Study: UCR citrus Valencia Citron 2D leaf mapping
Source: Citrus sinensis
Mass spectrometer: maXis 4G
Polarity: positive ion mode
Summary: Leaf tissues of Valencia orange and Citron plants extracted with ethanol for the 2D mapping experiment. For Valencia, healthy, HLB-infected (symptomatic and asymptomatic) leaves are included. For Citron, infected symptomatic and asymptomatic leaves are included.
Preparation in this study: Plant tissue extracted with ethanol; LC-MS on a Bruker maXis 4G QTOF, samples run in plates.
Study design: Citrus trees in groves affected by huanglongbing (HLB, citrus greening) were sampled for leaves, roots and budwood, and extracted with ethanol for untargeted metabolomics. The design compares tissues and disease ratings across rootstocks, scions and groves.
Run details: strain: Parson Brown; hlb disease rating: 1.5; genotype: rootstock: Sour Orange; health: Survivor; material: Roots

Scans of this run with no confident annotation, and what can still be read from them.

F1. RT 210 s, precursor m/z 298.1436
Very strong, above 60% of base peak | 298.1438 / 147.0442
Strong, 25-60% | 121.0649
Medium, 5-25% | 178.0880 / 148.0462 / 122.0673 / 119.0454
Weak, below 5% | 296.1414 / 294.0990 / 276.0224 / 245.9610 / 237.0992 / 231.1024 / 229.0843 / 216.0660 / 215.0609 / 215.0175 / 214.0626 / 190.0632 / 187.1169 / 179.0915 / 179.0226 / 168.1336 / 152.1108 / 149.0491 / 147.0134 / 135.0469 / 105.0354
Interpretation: Composition C18H20NO3+; not identified further. This scan alone may not settle the call. (p = 0.95)

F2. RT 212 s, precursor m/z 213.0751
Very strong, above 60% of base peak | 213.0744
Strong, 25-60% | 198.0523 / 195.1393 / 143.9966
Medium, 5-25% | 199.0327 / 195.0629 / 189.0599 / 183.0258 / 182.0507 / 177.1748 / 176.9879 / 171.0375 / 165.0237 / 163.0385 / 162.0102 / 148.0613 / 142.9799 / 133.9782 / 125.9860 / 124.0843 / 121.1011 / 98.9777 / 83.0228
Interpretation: Composition C10H13O5+; not identified further. This scan alone may not settle the call. Some main peaks are unassigned, so the spectrum may be mixed.

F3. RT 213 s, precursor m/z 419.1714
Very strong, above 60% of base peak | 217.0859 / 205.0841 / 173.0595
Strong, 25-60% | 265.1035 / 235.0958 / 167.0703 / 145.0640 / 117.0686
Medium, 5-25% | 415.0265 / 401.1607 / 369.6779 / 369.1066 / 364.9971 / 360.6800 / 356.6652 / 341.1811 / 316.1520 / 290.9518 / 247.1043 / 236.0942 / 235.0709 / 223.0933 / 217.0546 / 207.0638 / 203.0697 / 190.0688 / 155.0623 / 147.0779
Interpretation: Mass differences fit H2O to 401.1607. Tentative composition C22H27O8+. This scan alone may not settle the call.

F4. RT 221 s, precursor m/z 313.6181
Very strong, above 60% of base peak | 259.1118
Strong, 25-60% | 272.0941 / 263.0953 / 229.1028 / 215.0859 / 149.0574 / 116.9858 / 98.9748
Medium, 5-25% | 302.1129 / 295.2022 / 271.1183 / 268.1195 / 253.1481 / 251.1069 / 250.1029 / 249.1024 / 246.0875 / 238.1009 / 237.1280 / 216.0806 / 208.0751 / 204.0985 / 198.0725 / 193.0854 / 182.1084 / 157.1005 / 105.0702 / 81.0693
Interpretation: Small ions: 105.0702 C8H9+, 81.0693 C6H9+.

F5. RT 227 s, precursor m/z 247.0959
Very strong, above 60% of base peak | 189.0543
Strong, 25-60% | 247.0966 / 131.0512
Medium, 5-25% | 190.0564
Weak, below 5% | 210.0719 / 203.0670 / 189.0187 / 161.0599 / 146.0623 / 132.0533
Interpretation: C14H15O4+; most likely C14H14O4 as [M+H]+. No structure assigned. This scan alone may not settle the call. (p = 0.81).
Candidates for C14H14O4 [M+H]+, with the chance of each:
  Diallyl phthalate, C=CCOC(=O)c1ccccc1C(=O)OCC=C: 0.18
  7-methoxy-8-(3-oxobutyl)chromen-2-one, COc1ccc2ccc(=O)oc2c1CCC(C)=O: 0.07
  8-methoxy-3-methylidene-4-(2-oxopropyl)-4H-chromen-2-one, C=C1C(=O)Oc2c(OC)cccc2C1CC(C)=O: 0.03
  other: 0.72

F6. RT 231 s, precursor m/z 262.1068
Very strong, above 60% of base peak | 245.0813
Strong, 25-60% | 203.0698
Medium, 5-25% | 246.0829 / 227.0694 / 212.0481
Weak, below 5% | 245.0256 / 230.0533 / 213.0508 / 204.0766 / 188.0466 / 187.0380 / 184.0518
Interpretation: Composition C14H16NO4+; not identified further.

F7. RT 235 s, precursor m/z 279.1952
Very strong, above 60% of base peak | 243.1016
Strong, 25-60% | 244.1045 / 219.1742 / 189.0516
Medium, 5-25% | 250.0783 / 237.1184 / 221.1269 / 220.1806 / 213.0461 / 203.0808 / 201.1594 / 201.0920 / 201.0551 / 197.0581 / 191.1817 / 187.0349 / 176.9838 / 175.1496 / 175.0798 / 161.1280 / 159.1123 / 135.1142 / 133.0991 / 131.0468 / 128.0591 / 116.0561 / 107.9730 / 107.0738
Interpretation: Mass differences fit C2H4O2 to 219.1742. Composition C17H27O3+; not identified further. This scan alone may not settle the call. Some main peaks are unassigned, so the spectrum may be mixed.

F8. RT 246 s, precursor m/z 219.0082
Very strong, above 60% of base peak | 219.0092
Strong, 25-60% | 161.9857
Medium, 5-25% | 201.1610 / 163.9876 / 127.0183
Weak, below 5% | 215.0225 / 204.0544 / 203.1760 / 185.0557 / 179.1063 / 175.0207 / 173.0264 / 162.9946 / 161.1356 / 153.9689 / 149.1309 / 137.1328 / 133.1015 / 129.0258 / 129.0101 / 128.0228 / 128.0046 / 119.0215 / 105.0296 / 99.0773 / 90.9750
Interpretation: Tentative composition C8H9Cl2N2O+.

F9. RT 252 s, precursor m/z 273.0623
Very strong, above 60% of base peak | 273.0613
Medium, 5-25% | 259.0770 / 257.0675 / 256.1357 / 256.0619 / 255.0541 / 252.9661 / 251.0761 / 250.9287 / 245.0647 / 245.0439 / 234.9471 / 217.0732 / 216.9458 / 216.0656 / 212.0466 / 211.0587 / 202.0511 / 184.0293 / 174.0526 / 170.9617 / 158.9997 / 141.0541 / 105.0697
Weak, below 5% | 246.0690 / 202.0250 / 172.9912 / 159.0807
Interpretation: Small ions: 141.0541 C7H9O3+, 105.0697 C8H9+.

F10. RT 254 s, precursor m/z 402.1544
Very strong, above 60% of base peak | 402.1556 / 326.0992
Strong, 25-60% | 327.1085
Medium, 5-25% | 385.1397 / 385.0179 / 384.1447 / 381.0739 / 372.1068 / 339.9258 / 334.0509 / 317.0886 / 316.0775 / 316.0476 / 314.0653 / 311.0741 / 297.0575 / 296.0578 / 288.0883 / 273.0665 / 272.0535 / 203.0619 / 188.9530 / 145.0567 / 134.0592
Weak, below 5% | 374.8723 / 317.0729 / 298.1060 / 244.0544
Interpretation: Tentative composition C21H24NO7+.

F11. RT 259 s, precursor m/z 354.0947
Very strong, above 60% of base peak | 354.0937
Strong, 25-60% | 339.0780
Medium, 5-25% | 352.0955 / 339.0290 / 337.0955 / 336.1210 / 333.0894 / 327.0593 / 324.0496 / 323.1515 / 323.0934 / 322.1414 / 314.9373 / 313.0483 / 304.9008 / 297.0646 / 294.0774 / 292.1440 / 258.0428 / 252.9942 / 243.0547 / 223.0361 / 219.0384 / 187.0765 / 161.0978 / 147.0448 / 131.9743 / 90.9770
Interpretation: Composition C17H17NNaO6+; not identified further. Another ion of the same compound would help confirm this. Some main peaks are unassigned, so the spectrum may be mixed.

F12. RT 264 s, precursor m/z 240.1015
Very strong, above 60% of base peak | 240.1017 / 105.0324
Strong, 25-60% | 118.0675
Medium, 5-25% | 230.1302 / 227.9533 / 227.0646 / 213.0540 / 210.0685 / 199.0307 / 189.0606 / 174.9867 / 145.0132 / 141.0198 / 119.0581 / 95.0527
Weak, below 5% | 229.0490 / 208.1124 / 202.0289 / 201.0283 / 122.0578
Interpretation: Tentative composition C15H14NO2+. (p = 0.64)

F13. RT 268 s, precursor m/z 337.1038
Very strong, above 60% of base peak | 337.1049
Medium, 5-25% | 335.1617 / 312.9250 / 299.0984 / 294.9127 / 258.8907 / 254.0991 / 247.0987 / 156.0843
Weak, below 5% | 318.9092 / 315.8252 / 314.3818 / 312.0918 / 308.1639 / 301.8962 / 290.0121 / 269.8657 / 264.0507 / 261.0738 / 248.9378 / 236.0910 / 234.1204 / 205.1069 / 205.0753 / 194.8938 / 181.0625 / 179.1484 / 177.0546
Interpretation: Tentative composition C18H18NaO5+. Another ion of the same compound would help confirm this.

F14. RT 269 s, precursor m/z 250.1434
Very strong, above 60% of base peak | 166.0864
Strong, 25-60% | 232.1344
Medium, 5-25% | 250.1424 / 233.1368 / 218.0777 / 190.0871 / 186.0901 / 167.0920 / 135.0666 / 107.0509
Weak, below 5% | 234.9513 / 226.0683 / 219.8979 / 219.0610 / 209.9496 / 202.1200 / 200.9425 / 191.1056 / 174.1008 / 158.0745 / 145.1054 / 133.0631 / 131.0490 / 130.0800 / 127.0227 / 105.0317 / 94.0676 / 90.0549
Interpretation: Tentative composition C14H20NO3+. This scan alone may not settle the call. (p = 0.86)

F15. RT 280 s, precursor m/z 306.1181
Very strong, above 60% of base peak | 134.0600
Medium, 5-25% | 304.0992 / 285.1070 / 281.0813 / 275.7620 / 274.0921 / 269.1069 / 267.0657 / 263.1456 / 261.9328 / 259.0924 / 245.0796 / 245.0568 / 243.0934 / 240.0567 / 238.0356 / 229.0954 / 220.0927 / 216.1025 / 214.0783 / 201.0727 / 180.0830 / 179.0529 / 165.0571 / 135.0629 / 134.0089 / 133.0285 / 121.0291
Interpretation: Mass differences fit CH4O to 274.0921.

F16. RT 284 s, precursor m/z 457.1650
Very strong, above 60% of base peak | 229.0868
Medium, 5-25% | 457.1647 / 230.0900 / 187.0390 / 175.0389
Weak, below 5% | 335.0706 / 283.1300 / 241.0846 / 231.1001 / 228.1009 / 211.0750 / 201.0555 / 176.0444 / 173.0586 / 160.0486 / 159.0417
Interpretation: Tentative composition C28H25O6+. Another ion of the same compound would help confirm this.

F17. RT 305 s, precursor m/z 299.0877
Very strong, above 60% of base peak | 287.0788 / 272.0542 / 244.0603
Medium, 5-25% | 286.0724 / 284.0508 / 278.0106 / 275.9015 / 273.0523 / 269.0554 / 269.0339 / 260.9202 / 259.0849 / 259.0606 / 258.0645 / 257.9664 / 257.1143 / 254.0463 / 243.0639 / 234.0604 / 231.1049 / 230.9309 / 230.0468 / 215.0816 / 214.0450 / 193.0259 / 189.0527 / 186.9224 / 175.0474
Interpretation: No confident match or formula.

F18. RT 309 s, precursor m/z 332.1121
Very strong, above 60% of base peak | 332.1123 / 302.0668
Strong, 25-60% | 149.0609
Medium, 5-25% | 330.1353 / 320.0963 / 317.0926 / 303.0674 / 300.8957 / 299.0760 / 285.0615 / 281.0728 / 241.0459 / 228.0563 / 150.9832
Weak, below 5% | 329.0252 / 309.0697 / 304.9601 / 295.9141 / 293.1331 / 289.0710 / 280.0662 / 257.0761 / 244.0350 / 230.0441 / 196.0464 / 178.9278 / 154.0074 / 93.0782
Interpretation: Composition C17H18NO6+; not identified further. This scan alone may not settle the call.

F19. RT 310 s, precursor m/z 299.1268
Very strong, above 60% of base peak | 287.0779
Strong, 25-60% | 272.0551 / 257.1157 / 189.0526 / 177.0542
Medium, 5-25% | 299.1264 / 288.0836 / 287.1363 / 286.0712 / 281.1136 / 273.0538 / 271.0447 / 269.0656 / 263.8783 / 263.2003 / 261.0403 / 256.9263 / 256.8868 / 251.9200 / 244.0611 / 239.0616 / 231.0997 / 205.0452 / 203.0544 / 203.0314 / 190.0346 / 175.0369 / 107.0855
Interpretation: Mass differences fit C2H2O to 257.1157. Tentative composition C18H19O4+. This scan alone may not settle the call. Some main peaks are unassigned, so the spectrum may be mixed.
